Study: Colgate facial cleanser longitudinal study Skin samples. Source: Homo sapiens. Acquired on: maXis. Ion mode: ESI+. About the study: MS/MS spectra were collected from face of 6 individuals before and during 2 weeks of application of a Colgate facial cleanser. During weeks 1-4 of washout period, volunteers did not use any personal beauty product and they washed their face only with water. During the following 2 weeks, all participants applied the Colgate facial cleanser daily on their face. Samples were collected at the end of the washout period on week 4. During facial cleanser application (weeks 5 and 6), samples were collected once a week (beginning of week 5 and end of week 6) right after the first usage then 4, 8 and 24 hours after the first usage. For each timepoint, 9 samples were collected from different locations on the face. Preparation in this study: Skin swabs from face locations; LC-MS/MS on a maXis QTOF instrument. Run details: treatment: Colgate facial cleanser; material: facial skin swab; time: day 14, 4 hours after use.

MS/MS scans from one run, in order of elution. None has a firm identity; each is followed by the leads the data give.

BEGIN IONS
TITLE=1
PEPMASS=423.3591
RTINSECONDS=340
106.0703 11
121.9283 3
125.0911 10
161.1381 9
172.1251 10
178.1191 11
225.1075 4
263.2349 8 C18H31O+
264.2656 10
269.1843 9 C14H25N2O3+
277.2270 6 C17H29N2O+
278.1831 8
320.2932 100 C21H38NO+
321.2947 11
326.2598 6
342.2740 11
355.4358 3
358.2628 4
359.2273 7
364.2754 9
377.2332 9
387.2523 6
389.2989 5
401.1755 4
404.4500 4
407.2627 3
421.2842 12
421.3394 6
END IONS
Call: Ion formula probably C25H47N2O3+. A better scan would help confirm this.
Candidates, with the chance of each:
- CCCCCCC(O)CC=CCCCCCCCC(=O)NCCC[N+](C)(C)CC(=O)[O-] as [M+H-H2O]+: 27%
- CCCCCC=CCC=CCCCCCCCC(=O)NCCC[N+](C)(C)CC(=O)[O-] as [M+H]+: 6%
- none of these: 67%

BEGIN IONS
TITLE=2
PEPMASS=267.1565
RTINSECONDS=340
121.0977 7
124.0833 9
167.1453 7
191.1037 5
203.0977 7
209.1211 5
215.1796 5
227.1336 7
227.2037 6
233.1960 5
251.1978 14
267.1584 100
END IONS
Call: Ion formula C15H23O4+; adduct and structure open. A better scan would help confirm this.

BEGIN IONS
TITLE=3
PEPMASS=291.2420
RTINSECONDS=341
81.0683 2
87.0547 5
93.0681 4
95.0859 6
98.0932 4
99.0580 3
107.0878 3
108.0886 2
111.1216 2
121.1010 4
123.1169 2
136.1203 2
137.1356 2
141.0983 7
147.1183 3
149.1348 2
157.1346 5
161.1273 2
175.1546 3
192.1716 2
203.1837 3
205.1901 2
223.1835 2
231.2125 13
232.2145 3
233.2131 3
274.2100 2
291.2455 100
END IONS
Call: Small ions: 123.1169 C9H15+, 121.1010 C9H13+, 95.0859 C7H11+, 87.0547 C3H7N2O+.

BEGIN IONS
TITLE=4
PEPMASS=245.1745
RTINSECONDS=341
97.1049 7
107.0849 11 C8H11+
125.0921 6
135.0797 18
171.1036 12
171.1479 13
193.1243 5
199.1292 6
217.1426 100 C11H21O4+
218.1434 4
227.2030 10
243.2943 9
END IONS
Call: C13H25O4+; most likely C13H24O4 as [M+H]+. No structure assigned. Class: Fatty Acyls. A better scan would help confirm this.
Candidates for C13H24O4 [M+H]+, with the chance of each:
- Diethyl azelate, CCOC(=O)CCCCCCCC(=O)OCC: 11%
- diethyl 2-hexylpropanedioate, CCCCCCC(C(=O)OCC)C(=O)OCC: 5%
- none of these: 84%

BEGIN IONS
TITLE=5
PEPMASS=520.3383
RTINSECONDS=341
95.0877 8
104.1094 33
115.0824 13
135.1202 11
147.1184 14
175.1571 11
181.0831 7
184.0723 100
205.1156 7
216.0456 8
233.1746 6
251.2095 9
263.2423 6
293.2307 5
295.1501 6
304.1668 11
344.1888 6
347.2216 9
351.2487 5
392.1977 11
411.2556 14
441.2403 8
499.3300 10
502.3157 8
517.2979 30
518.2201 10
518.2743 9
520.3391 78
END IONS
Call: Probably LPC 18:2, C26H50NO7P, as [M+H]+.

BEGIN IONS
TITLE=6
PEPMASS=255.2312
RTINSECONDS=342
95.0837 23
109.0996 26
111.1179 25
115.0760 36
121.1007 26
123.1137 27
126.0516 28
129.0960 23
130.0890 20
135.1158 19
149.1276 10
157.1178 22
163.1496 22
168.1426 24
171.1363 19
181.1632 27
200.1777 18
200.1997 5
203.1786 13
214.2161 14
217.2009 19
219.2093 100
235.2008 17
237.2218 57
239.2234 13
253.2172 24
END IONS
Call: C16H31O2+; most likely C16H30O2 as [M+H]+. No structure assigned.

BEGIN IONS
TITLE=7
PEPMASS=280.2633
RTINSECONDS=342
93.0704 3 C7H9+
95.0844 8 C7H11+
97.1028 3
107.0878 4
109.0623 2
109.1028 7
114.0907 6 C6H12NO+
121.1031 3
125.0967 2 C8H13O+
133.1006 3 C10H13+
135.1142 2
137.0949 2 C9H13O+
137.1318 4 C10H17+
142.1261 3
149.1306 4
151.1532 3
163.1486 3 C12H19+
165.1654 3
175.1446 3
179.1497 2
179.1785 11 C13H23+
196.2020 3
224.1999 2 C14H26NO+
245.2262 16 C18H29+
246.2296 10
263.2379 31 C18H31O+
264.2444 7
280.2636 100 precursor
END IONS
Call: Tentatively the lipid FA 18:2 amide (C18H33NO, [M+H]+).

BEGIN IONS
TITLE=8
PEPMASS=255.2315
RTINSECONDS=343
97.0658 38 C6H9O+
109.0619 45
111.1158 57 C8H15+
113.0609 39
125.0956 43 C8H13O+
149.1392 38
157.1279 36
179.9055 44
192.1800 40
218.2020 40
219.2090 71 C16H27+
236.1657 24
237.2222 100 C16H29O+
238.2333 29
END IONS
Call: C16H31O2+; most likely C16H30O2 as [M+H]+. No structure assigned.

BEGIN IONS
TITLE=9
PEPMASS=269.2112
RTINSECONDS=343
99.0785 7
135.1207 11
137.0958 9 C9H13O+
138.1317 10
151.1184 6
151.1515 7
165.1611 8
190.0777 6
207.1306 8
210.1894 7
229.2174 14
233.1180 10
233.1889 12 C16H25O+
235.1870 5
237.2247 9
251.1991 100 C16H27O2+
252.2010 30
269.2098 38 precursor
END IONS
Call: C16H29O3+; most likely C16H28O3 as [M+H]+. No structure assigned.
Candidates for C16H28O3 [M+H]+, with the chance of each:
- NP45, CC1(C)CCCC2(C)C1CCC(C)(O)C2CC(=O)O: 17%
- none of these: 83%

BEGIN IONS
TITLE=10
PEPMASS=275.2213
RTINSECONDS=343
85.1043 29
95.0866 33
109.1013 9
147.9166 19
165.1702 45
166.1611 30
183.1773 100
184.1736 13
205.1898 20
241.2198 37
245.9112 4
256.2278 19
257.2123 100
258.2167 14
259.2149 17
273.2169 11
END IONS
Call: Ion formula C15H31O4+; adduct and structure open. A better scan would help confirm this. Some main peaks are unassigned, so the spectrum may be mixed.

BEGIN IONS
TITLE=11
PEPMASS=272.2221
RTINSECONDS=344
90.0554 100 C3H8NO2+
91.0598 3
92.0580 2
95.0858 3
109.1020 1
167.1454 1
183.1741 5 C12H23O+
254.2185 2
272.2230 93 precursor
END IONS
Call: [M+H]+ of C15H29NO3; probably 2-(dodecanoylamino)propanoic acid, CCCCCCCCCCCC(=O)NC(C)C(=O)O or a near isomer. Class: Carboxylic acids and derivatives.
Candidates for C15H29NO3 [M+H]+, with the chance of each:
- 2-(dodecanoylamino)propanoic acid, CCCCCCCCCCCC(=O)NC(C)C(=O)O: 40%
- N-Dodecanoyl-N-methylglycine, CCCCCCCCCCCC(=O)N(C)CC(=O)O: 17%
- none of these: 43%

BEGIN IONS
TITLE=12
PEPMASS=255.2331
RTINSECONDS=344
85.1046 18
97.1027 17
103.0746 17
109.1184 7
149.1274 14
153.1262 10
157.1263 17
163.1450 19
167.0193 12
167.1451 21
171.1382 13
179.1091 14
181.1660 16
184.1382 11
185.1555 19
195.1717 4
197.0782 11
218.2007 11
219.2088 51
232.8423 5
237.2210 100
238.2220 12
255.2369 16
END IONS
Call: C16H31O2+; most likely C16H30O2 as [M+H]+. No structure assigned.

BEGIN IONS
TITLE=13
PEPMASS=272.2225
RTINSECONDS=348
90.0541 79 C3H8NO2+
90.0978 1
93.0690 4 C7H9+
97.0992 5
109.0964 6
143.0383 6
165.1260 12
165.1573 5
169.1217 6 C10H17O2+
183.1745 24 C12H23O+
195.1808 2
197.1865 7
212.2121 4
217.1903 5
225.1807 5
232.1245 7
235.2078 11
236.2125 4
252.1994 5
253.2152 5
254.2517 5
257.2083 2
270.2411 4
270.3061 8
272.2204 100 precursor
END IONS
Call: C15H30NO3+; most likely C15H29NO3 as [M+H]+. No structure assigned. Class: Carboxylic acids and derivatives.

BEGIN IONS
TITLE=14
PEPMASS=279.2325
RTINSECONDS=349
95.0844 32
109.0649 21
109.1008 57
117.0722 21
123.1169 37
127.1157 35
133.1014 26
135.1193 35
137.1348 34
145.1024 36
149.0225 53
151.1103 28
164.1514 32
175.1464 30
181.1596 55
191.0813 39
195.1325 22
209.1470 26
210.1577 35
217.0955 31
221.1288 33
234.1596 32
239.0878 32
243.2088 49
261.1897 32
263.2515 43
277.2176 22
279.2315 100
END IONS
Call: Ion formula probably C18H31O2+.

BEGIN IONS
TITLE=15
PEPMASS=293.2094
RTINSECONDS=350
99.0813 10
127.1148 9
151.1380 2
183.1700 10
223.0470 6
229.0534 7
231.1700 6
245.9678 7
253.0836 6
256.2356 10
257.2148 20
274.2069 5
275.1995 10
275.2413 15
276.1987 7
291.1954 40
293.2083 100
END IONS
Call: Ion formula C18H29O3+; adduct and structure open. A better scan would help confirm this.

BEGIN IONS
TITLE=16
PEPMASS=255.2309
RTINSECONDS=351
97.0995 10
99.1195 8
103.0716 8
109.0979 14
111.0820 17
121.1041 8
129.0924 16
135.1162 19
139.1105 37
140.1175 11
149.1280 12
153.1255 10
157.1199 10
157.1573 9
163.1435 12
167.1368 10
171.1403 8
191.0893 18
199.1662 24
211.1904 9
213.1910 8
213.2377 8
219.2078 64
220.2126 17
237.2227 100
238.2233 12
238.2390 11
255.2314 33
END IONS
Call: Ion formula C16H31O2+; adduct and structure open.

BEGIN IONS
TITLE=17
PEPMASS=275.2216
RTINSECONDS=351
97.0990 23
123.1140 15
165.0512 16
183.1741 100 C12H23O+
184.1810 13
199.1596 6
201.1875 13
214.2167 13
229.1114 4
255.2070 14
257.2090 96 C15H29O3+
257.8466 9
258.2191 18
258.2492 10
END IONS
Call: Tentatively the lipid MG 12:0 (C15H30O4, [M+H]+). A better scan would help confirm this.

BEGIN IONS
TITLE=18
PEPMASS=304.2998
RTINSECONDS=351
91.0552 27 C7H7+
107.0871 2
111.1148 2
189.1376 2
209.0622 2
212.2389 17
213.2325 2
268.2112 3
277.0950 3
285.2579 2
302.3032 2
304.2989 100 precursor
END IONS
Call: [M]+ of C21H38N; probably Benzododecinium, CCCCCCCCCCCC[N+](C)(C)Cc1ccccc1 or a near isomer. Class: Benzene and substituted derivatives. A better scan would help confirm this.
Candidates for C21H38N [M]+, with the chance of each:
- Benzododecinium, CCCCCCCCCCCC[N+](C)(C)Cc1ccccc1: 90%
- none of these: 10%

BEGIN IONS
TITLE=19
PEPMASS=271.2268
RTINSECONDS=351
81.0690 14 C6H9+
83.0873 13
97.0993 12
109.0999 10 C8H13+
109.1277 11
111.1187 8
118.0632 20
123.0800 13 C8H11O+
128.1162 7
133.1018 33 C10H13+
151.1114 6
171.9825 4
175.1496 8
179.1453 14
197.0792 10
205.1917 5
207.2072 13
211.2108 9
217.1937 6 C16H25+
229.2159 7 C14H29O2+
235.2169 34
240.2241 7
252.2330 10
253.2154 100 C16H29O2+
265.9835 7
271.2235 42 precursor
END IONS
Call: C16H31O3+; most likely C16H30O3 as [M+H]+. No structure assigned.
Candidates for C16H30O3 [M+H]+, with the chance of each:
- 3-dodecyl-5-hydroxyoxolan-2-one, CCCCCCCCCCCCC1CC(O)OC1=O: 5%
- 8-Oxohexadecanoic acid, CCCCCCCCC(=O)CCCCCCC(=O)O: 4%
- 3-oxopalmitic acid, CCCCCCCCCCCCCC(=O)CC(=O)O: 3%
- none of these: 88%
